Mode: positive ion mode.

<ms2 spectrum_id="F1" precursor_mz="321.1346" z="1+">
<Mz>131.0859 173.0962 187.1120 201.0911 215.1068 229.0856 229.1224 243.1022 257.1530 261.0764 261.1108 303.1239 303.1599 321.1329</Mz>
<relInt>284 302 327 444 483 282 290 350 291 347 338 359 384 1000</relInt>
<ann>"C10H11+" "C12H13O+" "C13H15O+" "C13H13O2+" "C14H15O2+" "" "C15H17O2+ (C2H4O4 lost)" "C15H15O3+ (C2H6O3 lost)" "" "C14H13O5+ (C3H8O lost)" "" "C17H19O5+ (H2O lost)" "" "precursor"</ann>
</ms2>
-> Tentative composition C17H21O6+. A better scan would help confirm this. RT = 238 s

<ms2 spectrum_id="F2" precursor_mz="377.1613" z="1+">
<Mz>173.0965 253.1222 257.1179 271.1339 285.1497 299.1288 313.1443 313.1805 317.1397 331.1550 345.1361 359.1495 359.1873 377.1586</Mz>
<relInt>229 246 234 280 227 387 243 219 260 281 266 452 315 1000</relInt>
<ann>"C12H13O+" "C17H17O2+" "C16H17O3+" "C17H19O3+" "C18H21O3+ (C2H4O4 lost)" "C18H19O4+ (C2H6O3 lost)" "C19H21O4+ (CH2O2 + H2O lost)" "" "C18H21O5+ (C2H4O2 lost)" "C19H23O5+ (CH2O2 lost)" "C19H21O6+ (CH4O lost)" "C20H23O6+ (H2O lost)" "" "precursor"</ann>
</ms2>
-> Likely formula C20H24O7 ([M+H]+, ion C20H25O7+). A better scan would help confirm this. RT = 239 s.
Structure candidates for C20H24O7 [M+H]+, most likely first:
Ailanthone, C=C1C(O)C2(O)OCC34C(CC5C(C)=CC(=O)C(O)C5(C)C23)OC(=O)CC14: 0.13
other: 0.87

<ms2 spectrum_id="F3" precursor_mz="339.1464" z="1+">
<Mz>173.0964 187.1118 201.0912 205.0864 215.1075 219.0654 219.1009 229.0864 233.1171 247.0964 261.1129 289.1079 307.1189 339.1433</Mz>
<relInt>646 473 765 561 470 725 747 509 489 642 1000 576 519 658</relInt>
<ann>"C12H13O+" "C13H15O+" "C13H13O2+" "C12H13O3+" "C14H15O2+" "C12H11O4+" "" "C14H13O3+" "C14H17O3+" "C14H15O4+ (C3H8O3 lost)" "C15H17O4+ (C2H6O3 lost)" "C16H17O5+ (CH6O2 lost)" "C16H19O6+ (CH4O lost)" "precursor"</ann>
</ms2>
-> Likely formula C17H22O7 ([M+H]+, ion C17H23O7+). RT = 240 s

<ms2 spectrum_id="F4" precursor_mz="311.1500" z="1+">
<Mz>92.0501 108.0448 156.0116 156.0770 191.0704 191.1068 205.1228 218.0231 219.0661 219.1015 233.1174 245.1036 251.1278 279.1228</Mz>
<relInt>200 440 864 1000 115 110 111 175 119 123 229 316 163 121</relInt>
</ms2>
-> Tentative composition C16H23O6+. A better scan would help confirm this. RT = 242 s

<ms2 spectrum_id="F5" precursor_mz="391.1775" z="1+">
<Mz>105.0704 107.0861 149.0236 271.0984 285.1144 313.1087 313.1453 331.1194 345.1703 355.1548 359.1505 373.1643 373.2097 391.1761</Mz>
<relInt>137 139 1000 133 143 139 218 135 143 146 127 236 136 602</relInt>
<ann>"C8H9+" "C8H11+" "C8H5O3+" "C16H15O4+" "C17H17O4+" "C18H17O5+ (C3H10O2 lost)" "C19H21O4+ (C2H6O3 lost)" "C18H19O6+ (C3H8O lost)" "C20H25O5+ (CH2O2 lost)" "C21H23O5+ (2 H2O lost)" "C20H23O6+ (CH4O lost)" "C21H25O6+ (H2O lost)" "" "precursor"</ann>
</ms2>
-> Tentative composition C21H27O7+. A better scan would help confirm this. RT = 243 s.
Structure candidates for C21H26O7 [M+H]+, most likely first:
Salvinorin B, COC(=O)C1CC(O)C(=O)C2C1(C)CCC1C(=O)OC(c3ccoc3)CC12C: 0.35
COC1=CC(O)C2CC3OC(=O)CC4C(C)=C(OC)C(=O)C(C2(C)C1=O)C34C: 0.07
other: 0.58

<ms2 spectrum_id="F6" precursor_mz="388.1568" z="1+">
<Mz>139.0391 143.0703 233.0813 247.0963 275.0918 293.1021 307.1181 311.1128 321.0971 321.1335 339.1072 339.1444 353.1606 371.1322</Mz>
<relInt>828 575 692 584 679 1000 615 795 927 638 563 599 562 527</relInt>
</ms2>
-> Likely metal adduct ion. RT = 244 s

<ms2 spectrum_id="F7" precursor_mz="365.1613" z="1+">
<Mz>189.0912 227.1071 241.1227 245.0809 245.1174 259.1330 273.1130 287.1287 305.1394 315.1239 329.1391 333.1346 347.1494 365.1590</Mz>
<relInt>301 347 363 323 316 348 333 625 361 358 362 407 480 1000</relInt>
<ann>"C12H13O2+" "C15H15O2+" "C16H17O2+" "C14H13O4+" "C15H17O3+" "C16H19O3+" "C16H17O4+ (C3H8O3 lost)" "C17H19O4+ (C2H6O3 lost)" "C17H21O5+ (C2H4O2 lost)" "C18H19O5+ (CH6O2 lost)" "C19H21O5+ (2 H2O lost)" "C18H21O6+ (CH4O lost)" "C19H23O6+ (H2O lost)" "precursor"</ann>
</ms2>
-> Likely formula C19H24O7 ([M+H]+, ion C19H25O7+). RT = 245 s

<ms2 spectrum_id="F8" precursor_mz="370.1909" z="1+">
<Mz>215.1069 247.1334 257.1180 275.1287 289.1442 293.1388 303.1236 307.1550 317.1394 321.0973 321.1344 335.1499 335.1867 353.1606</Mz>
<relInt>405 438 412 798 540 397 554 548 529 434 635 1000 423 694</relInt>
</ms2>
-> Probably not a sample metabolite as such: calcium adduct ion, CaC17H32NO5+. RT = 245 s

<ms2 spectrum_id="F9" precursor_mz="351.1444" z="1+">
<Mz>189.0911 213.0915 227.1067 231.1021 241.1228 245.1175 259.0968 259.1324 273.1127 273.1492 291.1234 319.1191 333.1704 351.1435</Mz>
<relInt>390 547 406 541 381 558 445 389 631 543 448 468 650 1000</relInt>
<ann>"C12H13O2+" "C14H13O2+" "C15H15O2+" "C14H15O3+" "C16H17O2+" "C15H17O3+" "C15H15O4+ (C3H8O3 lost)" "" "C16H17O4+ (C2H6O3 lost)" "C17H21O3+ (CH2O4 lost)" "C16H19O5+ (C2H4O2 lost)" "C17H19O6+ (CH4O lost)" "" "precursor"</ann>
</ms2>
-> Composition C18H23O7+; not identified further. RT = 245 s

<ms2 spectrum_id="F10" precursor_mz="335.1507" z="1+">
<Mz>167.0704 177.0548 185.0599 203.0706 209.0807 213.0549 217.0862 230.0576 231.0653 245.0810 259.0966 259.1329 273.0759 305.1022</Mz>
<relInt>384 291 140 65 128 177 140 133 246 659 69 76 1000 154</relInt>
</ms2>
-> Probably not a sample metabolite as such: calcium adduct ion, CaC15H28O4Na+. RT = 247 s

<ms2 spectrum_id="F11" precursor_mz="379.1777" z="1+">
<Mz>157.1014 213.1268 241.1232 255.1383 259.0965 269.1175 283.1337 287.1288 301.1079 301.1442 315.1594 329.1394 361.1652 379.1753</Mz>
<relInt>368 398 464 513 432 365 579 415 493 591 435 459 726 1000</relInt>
<ann>"C12H13+" "" "C16H17O2+" "C17H19O2+" "C15H15O4+" "C17H17O3+" "C18H19O3+ (C2H8O4 lost)" "C17H19O4+ (C3H8O3 lost)" "C17H17O5+ (C3H10O2 lost)" "C18H21O4+ (C2H6O3 lost)" "C19H23O4+ (CH2O2 + H2O lost)" "C19H21O5+ (CH6O2 lost)" "C20H25O6+ (H2O lost)" "precursor"</ann>
</ms2>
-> Likely formula C20H26O7 ([M+H]+, ion C20H27O7+). RT = 248 s

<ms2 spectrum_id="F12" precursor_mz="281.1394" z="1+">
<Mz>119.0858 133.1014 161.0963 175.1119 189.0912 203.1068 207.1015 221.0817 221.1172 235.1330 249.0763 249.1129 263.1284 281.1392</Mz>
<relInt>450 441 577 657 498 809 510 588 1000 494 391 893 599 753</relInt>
<ann>"C9H11+" "C10H13+" "C11H13O+" "C12H15O+" "C12H13O2+ (C3H8O3 lost)" "C13H15O2+ (C2H6O3 lost)" "C12H15O3+ (C3H6O2 lost)" "C12H13O4+ (C3H8O lost)" "C13H17O3+ (C2H4O2 lost)" "C14H19O3+ (CH2O2 lost)" "" "C14H17O4+ (CH4O lost)" "C15H19O4+ (H2O lost)" "precursor"</ann>
</ms2>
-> Tentative composition C15H21O5+. RT = 250 s

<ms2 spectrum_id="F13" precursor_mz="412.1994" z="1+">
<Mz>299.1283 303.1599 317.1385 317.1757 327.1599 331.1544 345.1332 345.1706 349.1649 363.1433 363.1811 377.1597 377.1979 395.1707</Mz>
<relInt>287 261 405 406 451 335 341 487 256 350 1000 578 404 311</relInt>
<ann>"C18H19O4+" "C18H23O4+" "C18H21O5+ (C2H9NO3 lost)" "C19H25O4+ (CH5NO4 lost)" "" "C19H23O5+ (CH7NO3 lost)" "C19H21O6+ (CH9NO2 lost)" "" "C19H25O6+ (CH5NO2 lost)" "" "" "C20H25O7+ (H2O + NH3 lost)" "" "C20H27O8+ (NH3 lost)"</ann>
</ms2>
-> Likely formula C20H26O8 ([M+NH4]+, ion C20H30NO8+). RT = 250 s

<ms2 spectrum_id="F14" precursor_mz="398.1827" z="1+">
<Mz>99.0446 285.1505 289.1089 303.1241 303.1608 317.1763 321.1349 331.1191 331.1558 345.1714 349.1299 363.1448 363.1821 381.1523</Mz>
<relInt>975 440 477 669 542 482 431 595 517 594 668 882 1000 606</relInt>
<ann>"C5H7O2+" "C18H21O3+" "C16H17O5+" "C17H19O5+ (C2H9NO3 lost)" "C18H23O4+ (CH5NO4 lost)" "" "C17H21O6+ (C2H7NO2 lost)" "C18H19O6+ (CH9NO2 lost)" "" "" "C18H21O7+ (CH7NO lost)" "C19H23O7+ (H2O + NH3 lost)" "" ""</ann>
</ms2>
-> Likely formula C19H24O8 ([M+NH4]+, ion C19H28NO8+). RT = 251 s

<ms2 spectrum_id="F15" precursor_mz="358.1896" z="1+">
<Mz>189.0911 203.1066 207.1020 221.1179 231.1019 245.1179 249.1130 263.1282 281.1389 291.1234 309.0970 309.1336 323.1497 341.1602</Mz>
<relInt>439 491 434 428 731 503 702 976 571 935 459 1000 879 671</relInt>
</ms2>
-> Probably not a sample metabolite as such: calcium adduct ion, CaC16H32NO5+. RT = 257 s

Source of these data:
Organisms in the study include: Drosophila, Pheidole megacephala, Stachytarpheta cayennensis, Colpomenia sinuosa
Mass spectrometer: Q Exactive
Latitude and longitude as deposited: 21.62 N, 158.02 W
Method: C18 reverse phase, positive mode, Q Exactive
Material: seawater dissolved organic matter
Extract: methanol (100%)
Dataset: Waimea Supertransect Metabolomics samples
